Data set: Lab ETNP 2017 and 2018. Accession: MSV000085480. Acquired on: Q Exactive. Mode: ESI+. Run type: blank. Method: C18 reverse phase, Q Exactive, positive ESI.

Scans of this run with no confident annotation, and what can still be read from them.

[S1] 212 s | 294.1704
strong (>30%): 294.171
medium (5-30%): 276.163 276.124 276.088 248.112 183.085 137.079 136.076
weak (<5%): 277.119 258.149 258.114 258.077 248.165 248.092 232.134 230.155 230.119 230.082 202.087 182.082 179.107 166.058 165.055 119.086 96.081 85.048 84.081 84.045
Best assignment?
Best ion formula, uncertain: C16H24NO4+.

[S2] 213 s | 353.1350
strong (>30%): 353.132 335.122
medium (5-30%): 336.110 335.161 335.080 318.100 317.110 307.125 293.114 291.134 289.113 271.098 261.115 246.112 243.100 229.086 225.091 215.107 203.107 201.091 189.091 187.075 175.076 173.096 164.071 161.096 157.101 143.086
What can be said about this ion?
Precursor loses C2H4O2 to 293.114. Small ions: 157.101 C12H13+, 143.086 C11H11+.

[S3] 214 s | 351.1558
strong (>30%): 351.156 [C17H23N2O6+ precursor] 333.145 [C17H21N2O5+]
medium (5-30%): 334.131 333.107 319.128 [C16H19N2O5+] 315.133 315.094 305.148 305.107 289.156 287.133 287.091 [C16H15O5+] 273.121 [C12H19NO6+•] 269.119 269.082 [C16H13O4+] 259.100 243.103 241.087 215.107 [C14H15O2+] 213.092 [C14H13O2+] 203.108 [C13H15O2+] 199.113 [C14H15O+] 173.096 [C12H13O+] 164.071 [C9H10NO2+] 157.102 [C12H13+] 147.081 [C10H11O+] 136.076 [C8H10NO+] 109.065 [C7H9O+]
Annotation?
Best ion formula, uncertain: C17H23N2O6+. This scan alone may not settle the call. Estimated probability 0.78.
Chance of each structure for C17H22N2O6 [M+H]+: NC1C2C(CC(=O)O)OCC=C3CN4CCC1(C(=O)C(=O)O)C4CC32 0.15 | other 0.85

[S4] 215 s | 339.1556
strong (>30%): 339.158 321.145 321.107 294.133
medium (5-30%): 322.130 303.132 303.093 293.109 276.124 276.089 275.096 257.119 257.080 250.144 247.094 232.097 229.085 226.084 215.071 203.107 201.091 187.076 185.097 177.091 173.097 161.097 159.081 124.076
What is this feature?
Precursor loses NH3 to 322.130, H2O to 321.145.

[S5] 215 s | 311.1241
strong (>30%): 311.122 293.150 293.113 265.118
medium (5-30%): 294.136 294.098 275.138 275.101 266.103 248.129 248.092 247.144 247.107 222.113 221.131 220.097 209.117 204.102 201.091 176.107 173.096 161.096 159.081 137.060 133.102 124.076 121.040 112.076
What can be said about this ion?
Precursor loses NH3 to 294.098, H2O to 293.113, CH3NO to 266.103, CH2O2 to 265.118. Small ions: 173.096 C12H13O+, 137.060 C8H9O2+, 133.102 C10H13+, 124.076 C7H10NO+, 112.076 C6H10NO+.

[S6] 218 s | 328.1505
strong (>30%): 283.176 133.086 [C6H13O3+] 89.060 [C4H9O2+]
medium (5-30%): 328.146 310.136 268.130 [C12H18N3O4+] 239.149 177.113 [C8H17O4+]
weak (<5%): 292.122 286.141 195.124 [C8H19O5+]
Best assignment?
Best ion formula, uncertain: C14H22N3O6+. Another ion of the same compound would help confirm this. Estimated probability 0.90.

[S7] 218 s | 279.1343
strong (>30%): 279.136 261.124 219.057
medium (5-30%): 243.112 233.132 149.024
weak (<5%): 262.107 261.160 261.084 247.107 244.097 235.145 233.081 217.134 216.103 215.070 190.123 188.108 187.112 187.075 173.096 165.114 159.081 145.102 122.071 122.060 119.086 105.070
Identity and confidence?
Precursor loses H2O to 261.124, 2 H2O to 243.112. Small ions: 145.102 C11H13+, 122.071 C6H8N3+, 122.060 C7H8NO+, 119.086 C9H11+, 105.070 C8H9+.

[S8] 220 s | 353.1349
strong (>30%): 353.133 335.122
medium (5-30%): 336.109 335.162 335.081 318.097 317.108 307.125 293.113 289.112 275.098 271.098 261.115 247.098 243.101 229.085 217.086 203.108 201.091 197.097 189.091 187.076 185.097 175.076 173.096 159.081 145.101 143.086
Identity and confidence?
Best ion formula, uncertain: C16H21N2O7+.
